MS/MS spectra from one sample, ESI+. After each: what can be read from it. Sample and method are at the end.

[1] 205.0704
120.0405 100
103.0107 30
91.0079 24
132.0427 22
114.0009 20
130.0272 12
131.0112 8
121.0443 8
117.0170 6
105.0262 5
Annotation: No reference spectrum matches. Candidate ion formulas, none certain: C8H13O6+ 0.20. Retention time: 92 s.

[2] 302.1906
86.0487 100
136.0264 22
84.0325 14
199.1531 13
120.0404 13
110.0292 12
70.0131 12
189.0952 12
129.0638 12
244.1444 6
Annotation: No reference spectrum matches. Candidate ion formulas, none certain: C14H28N3O2S+ 0.09. Retention time: 116 s.

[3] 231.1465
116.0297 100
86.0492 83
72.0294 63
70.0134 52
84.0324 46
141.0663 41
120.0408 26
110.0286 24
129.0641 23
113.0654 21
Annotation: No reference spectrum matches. No confident formula. Retention time: 75 s.

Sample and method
Acquired on: impact HD
Medium: DSMZ medium 1
Extract: methanol
Setting: growth temperature 30 C
Run type: medium control
Project: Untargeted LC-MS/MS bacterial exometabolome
